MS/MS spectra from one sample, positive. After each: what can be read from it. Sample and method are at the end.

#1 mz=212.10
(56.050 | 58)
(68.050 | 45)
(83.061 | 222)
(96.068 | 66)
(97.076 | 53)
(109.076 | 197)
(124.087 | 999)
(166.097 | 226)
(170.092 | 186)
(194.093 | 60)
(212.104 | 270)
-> Small ions: 170.092 C7H12N3O2+, 97.076 C5H9N2+, 83.061 C4H7N2+, 56.050 C3H6N+. Retention time: 379 s.

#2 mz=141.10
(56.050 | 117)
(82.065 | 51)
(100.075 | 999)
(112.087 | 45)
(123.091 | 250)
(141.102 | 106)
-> Small ions: 100.075 C5H10NO+. Retention time: 380 s.

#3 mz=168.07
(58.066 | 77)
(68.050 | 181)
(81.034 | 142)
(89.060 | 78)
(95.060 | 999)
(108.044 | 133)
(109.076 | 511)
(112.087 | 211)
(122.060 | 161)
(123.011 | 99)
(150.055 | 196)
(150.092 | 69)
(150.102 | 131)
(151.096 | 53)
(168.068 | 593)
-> Small ions: 109.076 C6H9N2+, 95.060 C5H7N2+, 89.060 C4H9O2+, 58.066 C3H8N+. Retention time: 385 s.

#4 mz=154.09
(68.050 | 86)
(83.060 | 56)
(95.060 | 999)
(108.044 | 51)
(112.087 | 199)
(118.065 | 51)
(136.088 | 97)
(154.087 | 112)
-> No annotation. Retention time: 388 s.

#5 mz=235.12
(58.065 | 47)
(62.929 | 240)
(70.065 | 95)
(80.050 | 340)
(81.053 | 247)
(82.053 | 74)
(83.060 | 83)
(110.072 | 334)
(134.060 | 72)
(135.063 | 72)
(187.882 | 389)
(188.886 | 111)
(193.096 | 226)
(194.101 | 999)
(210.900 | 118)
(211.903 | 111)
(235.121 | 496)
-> Small ions: 110.072 C5H8N3+, 83.060 C4H7N2+, 80.050 C5H6N+, 70.065 C4H8N+. Retention time: 379 s.

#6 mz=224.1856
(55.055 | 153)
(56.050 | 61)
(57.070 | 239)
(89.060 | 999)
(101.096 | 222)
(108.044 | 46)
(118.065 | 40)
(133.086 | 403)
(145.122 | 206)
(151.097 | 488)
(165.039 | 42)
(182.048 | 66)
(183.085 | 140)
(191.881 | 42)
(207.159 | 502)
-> Small ions: 151.097 C7H11N4+. Retention time: 383 s.

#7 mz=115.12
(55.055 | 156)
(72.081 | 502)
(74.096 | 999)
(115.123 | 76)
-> Unknown. Retention time: 382 s.

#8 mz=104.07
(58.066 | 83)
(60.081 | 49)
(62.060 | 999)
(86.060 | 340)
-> Small ions: 86.060 C4H8NO+, 62.060 C2H8NO+, 58.066 C3H8N+. Retention time: 388 s.

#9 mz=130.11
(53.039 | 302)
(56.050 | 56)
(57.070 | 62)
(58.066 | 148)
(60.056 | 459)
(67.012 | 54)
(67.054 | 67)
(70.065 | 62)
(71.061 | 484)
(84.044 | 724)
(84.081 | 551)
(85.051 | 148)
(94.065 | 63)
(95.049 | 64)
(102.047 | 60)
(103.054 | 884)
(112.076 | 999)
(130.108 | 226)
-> Small ions: 84.081 C5H10N+, 71.061 C3H7N2+, 70.065 C4H8N+, 58.066 C3H8N+, 57.070 C4H9+, 56.050 C3H6N+. Retention time: 391 s.

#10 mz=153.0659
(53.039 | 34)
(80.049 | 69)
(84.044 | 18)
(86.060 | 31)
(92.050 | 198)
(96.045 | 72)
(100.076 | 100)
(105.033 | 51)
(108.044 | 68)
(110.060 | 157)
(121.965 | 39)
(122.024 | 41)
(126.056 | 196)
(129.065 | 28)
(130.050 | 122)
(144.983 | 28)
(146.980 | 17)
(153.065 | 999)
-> Small ions: 110.060 C6H8NO+, 108.044 C6H6NO+, 96.045 C5H6NO+, 92.050 C6H6N+, 86.060 C4H8NO+, 84.044 C4H6NO+, 80.049 C5H6N+, 53.039 C4H5+. Retention time: 386 s.

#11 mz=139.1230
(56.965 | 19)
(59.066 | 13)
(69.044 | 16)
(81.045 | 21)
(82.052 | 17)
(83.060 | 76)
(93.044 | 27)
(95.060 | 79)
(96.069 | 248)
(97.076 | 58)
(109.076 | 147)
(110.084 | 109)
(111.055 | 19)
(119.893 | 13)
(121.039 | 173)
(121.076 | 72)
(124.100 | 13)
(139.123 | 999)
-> Small ions: 109.076 C6H9N2+, 97.076 C5H9N2+, 95.060 C5H7N2+, 83.060 C4H7N2+, 81.045 C4H5N2+, 69.044 C3H5N2+. Retention time: 394 s.

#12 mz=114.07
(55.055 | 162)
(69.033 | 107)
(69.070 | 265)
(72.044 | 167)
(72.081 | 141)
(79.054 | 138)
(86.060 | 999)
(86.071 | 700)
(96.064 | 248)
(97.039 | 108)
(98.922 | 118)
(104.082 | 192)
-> No confident match or formula. Retention time: 380 s.

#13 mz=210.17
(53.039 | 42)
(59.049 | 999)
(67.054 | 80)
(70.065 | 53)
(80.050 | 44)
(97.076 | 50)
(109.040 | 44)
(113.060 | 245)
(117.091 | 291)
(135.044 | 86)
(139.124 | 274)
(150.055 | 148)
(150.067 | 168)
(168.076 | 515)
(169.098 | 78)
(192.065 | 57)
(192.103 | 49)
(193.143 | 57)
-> Small ions: 97.076 C5H9N2+. Retention time: 393 s.

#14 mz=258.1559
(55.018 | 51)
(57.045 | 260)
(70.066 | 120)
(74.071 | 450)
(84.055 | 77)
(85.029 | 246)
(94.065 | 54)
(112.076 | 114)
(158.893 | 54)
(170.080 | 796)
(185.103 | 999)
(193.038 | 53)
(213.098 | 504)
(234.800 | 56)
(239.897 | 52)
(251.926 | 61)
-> Small ions: 112.076 C6H10NO+, 94.065 C6H8N+, 84.055 C3H6N3+, 74.071 C2H8N3+, 57.045 C2H5N2+, 55.018 C3H3O+. Retention time: 385 s.

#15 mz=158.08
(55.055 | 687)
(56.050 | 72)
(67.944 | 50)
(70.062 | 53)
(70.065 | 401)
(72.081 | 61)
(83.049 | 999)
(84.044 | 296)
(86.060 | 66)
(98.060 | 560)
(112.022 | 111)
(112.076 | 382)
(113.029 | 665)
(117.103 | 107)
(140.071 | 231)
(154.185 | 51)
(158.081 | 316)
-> Small ions: 112.076 C6H10NO+, 98.060 C5H8NO+, 86.060 C4H8NO+, 84.044 C4H6NO+, 83.049 C5H7O+, 72.081 C4H10N+, 70.065 C4H8N+, 56.050 C3H6N+. Retention time: 381 s.

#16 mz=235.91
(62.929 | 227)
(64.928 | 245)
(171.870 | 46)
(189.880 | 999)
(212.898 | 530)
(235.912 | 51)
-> Reads as inorganic or metal-containing ion. (p = 0.80). Retention time: 381 s.

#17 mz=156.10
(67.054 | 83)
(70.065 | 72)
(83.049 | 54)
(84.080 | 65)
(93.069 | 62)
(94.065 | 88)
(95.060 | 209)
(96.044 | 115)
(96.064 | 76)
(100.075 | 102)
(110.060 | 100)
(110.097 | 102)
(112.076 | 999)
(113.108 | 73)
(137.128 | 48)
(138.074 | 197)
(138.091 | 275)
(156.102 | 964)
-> Small ions: 138.091 C8H12NO+, 112.076 C6H10NO+, 110.060 C6H8NO+, 100.075 C5H10NO+, 96.044 C5H6NO+, 95.060 C5H7N2+, 94.065 C6H8N+, 83.049 C5H7O+, 70.065 C4H8N+, 67.054 C5H7+. Retention time: 382 s.

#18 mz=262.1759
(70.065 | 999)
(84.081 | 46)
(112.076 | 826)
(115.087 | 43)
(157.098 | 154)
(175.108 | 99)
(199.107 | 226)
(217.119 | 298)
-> Small ions: 112.076 C6H10NO+, 70.065 C4H8N+. Retention time: 394 s.

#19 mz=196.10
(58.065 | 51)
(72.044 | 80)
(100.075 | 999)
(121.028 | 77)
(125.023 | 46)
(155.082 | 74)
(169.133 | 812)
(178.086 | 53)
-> Small ions: 58.065 C3H8N+. Retention time: 393 s.

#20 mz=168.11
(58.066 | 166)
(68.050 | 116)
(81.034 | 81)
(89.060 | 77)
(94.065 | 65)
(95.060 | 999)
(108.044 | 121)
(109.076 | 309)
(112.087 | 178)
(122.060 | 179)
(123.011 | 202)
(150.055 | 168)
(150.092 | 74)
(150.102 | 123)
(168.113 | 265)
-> Small ions: 89.060 C4H9O2+, 58.066 C3H8N+. Retention time: 395 s.

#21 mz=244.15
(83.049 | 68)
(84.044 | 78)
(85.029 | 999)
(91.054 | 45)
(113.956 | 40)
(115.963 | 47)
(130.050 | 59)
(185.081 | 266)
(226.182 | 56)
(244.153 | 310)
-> No confident match or formula. Retention time: 392 s.

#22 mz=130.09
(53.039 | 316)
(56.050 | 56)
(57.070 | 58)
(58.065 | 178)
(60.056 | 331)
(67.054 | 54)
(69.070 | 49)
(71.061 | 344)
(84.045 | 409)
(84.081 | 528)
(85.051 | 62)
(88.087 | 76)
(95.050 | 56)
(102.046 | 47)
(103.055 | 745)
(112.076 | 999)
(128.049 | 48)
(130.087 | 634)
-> Not annotated. Retention time: 385 s.

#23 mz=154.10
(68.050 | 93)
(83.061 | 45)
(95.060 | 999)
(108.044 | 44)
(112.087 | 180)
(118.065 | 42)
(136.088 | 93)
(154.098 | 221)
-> Unassigned. Retention time: 386 s.

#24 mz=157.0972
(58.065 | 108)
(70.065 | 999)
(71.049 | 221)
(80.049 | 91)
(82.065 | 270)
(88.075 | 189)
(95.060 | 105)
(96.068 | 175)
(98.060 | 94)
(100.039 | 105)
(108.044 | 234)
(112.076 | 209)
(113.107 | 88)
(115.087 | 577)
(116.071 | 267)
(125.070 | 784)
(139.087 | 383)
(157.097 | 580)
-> Small ions: 116.071 C5H10NO2+, 115.087 C5H11N2O+, 113.107 C6H13N2+, 112.076 C6H10NO+, 100.039 C4H6NO2+, 98.060 C5H8NO+, 95.060 C5H7N2+, 88.075 C4H10NO+, 82.065 C5H8N+, 80.049 C5H6N+, 71.049 C4H7O+, 70.065 C4H8N+, 58.065 C3H8N+. Retention time: 380 s.

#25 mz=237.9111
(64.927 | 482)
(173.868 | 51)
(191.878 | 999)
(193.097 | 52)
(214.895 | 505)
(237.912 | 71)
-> Reads as inorganic or metal-containing ion. (p = 0.80). Retention time: 388 s.

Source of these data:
Species: Homo sapiens
MS platform: Q Exactive
Smoking: Smoker
Method: pHILIC, Q Exactive, positive mode MS/MS
Material: urine
Extract: chloroform/methanol/water (1:3:1)
Clinical group: resistant hypertension patients
Study: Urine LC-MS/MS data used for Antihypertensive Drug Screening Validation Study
